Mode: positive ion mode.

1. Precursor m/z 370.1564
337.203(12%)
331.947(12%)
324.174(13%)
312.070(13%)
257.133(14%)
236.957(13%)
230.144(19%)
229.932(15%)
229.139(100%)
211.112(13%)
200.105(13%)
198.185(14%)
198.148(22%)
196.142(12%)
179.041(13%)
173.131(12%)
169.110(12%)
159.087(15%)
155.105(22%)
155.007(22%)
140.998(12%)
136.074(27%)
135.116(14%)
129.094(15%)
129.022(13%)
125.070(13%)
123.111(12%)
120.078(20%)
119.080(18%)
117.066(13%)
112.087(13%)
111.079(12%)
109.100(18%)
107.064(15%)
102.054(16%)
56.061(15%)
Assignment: Mass differences fit C2H8NO4P to 229.139. Small ions: 102.054 C4H8NO2+. No confident formula. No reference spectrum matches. Retention time: 2.6 min.

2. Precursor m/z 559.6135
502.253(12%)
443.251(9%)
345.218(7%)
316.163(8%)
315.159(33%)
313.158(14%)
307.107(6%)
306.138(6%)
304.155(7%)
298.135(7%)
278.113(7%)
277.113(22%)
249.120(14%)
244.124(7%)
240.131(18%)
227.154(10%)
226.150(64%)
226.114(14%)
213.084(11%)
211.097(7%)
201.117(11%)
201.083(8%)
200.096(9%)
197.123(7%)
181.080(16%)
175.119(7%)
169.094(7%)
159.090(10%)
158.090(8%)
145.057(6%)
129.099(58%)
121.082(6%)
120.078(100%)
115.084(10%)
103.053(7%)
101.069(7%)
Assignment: Small ions: 115.084 C5H11N2O+, 101.069 C4H9N2O+. No confident formula. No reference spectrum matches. Retention time: 2.6 min.

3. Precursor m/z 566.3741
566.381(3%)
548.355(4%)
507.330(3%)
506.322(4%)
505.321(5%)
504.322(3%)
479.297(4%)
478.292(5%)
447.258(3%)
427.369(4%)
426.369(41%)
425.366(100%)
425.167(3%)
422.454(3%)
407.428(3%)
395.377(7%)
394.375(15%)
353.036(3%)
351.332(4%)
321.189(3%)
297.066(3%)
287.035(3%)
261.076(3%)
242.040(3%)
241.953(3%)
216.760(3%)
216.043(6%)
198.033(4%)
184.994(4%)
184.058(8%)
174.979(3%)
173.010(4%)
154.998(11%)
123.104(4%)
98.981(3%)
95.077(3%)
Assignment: Formula candidates: C28H58NO6P2+ (100% of fragment height). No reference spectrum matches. Retention time: 9.5 min.

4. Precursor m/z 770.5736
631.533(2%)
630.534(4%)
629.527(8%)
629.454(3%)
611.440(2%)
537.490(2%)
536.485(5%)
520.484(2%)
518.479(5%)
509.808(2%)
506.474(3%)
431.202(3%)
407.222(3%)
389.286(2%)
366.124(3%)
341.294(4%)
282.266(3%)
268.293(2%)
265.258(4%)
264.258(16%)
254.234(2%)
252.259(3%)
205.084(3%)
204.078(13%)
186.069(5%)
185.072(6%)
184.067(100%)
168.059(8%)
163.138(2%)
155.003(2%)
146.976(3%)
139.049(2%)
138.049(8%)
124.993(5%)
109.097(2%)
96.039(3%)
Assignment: Ion formula probably C43H81NO8P+. A better scan would help confirm this. Retention time: 9.2 min.

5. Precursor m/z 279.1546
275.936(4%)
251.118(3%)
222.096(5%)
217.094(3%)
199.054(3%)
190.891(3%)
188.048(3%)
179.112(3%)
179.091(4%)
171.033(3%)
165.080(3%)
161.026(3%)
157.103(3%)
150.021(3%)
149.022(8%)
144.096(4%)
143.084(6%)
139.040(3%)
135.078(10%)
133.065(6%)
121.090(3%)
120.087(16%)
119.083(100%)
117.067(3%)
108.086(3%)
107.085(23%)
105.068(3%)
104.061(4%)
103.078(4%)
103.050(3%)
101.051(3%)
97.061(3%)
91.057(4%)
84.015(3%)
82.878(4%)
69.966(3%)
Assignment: Formula candidates: C11H23N2O6+ (69% of fragment height). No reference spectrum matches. Retention time: 4.6 min.

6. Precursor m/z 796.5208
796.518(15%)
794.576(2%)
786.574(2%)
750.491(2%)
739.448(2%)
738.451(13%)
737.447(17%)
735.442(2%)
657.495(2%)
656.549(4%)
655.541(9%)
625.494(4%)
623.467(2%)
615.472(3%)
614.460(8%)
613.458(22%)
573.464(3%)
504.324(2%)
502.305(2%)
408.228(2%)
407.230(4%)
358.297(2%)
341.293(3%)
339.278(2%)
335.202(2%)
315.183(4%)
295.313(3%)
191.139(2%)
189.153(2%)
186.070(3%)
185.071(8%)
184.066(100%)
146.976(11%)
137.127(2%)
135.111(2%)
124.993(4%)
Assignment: Ion formula probably C42H80KNO8P+. This ion alone may not settle the call. Retention time: 10.0 min.

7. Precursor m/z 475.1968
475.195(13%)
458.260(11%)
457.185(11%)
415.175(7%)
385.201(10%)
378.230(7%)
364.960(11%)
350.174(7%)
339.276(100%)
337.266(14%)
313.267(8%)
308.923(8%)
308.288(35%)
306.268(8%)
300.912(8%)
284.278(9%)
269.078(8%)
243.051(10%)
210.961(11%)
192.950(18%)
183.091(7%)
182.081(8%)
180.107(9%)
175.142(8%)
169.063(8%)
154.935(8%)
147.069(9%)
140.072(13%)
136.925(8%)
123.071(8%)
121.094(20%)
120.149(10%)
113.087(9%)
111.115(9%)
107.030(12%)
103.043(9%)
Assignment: Mass differences fit H2O to 457.185. Small ions: 111.115 C8H15+. No confident formula. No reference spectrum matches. Retention time: 6.2 min.

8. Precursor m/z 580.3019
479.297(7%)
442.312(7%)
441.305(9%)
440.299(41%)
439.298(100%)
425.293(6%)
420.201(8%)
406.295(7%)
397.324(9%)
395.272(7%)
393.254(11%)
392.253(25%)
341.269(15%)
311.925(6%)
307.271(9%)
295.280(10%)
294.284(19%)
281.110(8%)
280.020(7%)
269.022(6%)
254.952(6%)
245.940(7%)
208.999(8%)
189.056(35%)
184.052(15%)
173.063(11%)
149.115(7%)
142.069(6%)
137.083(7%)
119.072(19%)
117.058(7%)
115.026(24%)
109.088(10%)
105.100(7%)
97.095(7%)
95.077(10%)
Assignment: Small ions: 149.115 C7H17O3+, 105.100 C4H13N2O+. No confident formula. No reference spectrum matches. Retention time: 7.3 min.

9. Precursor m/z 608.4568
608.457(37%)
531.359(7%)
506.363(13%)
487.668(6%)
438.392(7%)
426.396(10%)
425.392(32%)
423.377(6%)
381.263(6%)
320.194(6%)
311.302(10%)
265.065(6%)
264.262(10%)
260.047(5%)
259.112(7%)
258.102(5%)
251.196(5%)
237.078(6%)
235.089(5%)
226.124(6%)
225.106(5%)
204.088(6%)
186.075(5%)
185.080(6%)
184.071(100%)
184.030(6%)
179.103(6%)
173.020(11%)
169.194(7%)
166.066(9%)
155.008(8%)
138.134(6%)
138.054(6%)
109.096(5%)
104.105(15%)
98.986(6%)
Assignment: Small ions: 169.194 C12H25+, 104.105 C5H14NO+. Possible markers: 104.105 (choline). No confident formula. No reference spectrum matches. Retention time: 9.8 min.

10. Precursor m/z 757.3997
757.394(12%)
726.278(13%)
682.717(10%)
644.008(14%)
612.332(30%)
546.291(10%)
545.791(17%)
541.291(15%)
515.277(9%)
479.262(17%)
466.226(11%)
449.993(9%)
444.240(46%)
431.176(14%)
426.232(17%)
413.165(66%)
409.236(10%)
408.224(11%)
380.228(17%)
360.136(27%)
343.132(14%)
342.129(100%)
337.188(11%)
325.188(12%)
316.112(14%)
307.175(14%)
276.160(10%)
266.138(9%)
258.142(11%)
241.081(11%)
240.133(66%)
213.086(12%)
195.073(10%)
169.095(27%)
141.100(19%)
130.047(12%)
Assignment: No confident formula. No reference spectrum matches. Retention time: 2.4 min.

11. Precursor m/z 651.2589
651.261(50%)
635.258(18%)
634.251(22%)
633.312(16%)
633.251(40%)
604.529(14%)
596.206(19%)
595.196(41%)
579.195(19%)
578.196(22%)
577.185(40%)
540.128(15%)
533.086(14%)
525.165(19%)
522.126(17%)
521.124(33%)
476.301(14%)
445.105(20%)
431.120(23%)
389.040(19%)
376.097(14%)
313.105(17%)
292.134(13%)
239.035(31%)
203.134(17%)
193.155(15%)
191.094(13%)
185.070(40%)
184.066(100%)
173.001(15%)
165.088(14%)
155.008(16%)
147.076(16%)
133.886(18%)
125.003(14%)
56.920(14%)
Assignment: Mass differences fit C4H8 to 595.196. Formula candidates: C27H43N2O16+ (92% of fragment height). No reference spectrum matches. Retention time: 8.9 min.

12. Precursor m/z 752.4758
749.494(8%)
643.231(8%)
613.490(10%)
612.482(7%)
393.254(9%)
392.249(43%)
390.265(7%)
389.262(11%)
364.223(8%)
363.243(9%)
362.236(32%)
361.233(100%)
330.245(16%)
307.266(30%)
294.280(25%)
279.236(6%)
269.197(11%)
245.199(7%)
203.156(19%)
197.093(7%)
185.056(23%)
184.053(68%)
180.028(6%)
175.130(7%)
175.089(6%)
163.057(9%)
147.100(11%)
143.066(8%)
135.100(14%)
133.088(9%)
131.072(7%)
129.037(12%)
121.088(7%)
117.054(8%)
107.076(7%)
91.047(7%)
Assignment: Small ions: 135.100 C6H15O3+, 117.054 C5H9O3+. No confident formula. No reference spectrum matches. Retention time: 9.5 min.

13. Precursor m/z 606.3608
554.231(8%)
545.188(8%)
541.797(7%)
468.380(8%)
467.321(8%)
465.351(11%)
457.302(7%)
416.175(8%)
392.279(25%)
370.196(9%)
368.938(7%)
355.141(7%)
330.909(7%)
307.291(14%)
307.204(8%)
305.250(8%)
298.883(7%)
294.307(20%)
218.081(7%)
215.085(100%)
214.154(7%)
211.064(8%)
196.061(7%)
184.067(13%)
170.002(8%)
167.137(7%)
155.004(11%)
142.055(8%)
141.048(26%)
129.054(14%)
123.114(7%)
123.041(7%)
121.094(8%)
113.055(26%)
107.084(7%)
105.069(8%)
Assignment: Small ions: 121.094 C4H13N2O2+. No confident formula. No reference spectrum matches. Retention time: 8.2 min.

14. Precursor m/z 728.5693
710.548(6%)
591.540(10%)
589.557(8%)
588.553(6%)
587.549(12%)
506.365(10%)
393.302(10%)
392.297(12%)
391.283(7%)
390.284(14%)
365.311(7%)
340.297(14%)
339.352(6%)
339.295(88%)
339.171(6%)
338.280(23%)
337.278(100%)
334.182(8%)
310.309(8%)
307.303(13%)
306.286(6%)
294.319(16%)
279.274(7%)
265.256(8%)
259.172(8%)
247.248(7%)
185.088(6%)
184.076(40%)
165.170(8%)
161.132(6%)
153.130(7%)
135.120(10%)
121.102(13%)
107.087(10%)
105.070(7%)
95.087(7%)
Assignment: Mass differences fit C2H8NO4P to 587.549. Small ions: 121.102 C9H13+, 95.087 C7H11+. No confident formula. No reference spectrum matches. Retention time: 9.3 min.

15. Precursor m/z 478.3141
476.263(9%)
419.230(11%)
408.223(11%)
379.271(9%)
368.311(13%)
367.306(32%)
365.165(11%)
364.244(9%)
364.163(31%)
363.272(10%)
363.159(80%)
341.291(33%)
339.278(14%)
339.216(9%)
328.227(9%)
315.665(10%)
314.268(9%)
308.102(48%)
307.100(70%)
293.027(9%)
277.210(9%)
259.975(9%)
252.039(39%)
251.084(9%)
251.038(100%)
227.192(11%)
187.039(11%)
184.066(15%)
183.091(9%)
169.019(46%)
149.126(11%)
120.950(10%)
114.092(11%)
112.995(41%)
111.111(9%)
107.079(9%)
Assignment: Small ions: 149.126 C6H17N2O2+, 107.079 C3H11N2O2+. No confident formula. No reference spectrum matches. Retention time: 8.1 min.

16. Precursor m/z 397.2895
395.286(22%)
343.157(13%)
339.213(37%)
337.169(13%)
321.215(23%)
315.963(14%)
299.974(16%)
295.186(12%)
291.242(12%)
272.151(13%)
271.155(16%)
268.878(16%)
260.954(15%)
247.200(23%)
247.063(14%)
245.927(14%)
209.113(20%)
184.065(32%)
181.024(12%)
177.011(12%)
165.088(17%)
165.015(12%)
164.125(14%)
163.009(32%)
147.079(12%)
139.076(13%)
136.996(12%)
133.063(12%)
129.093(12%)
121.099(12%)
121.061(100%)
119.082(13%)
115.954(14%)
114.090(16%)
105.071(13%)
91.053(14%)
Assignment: Ion formula probably C23H41O5+. A better scan would help confirm this. Much of the strong signal is not assigned to this ion. Retention time: 7.0 min.

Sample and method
Organism: Homo sapiens
Mass spectrometer: maXis
Preparation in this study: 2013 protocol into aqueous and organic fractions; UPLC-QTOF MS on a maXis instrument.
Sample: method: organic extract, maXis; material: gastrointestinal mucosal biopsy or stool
Project: Human dataset
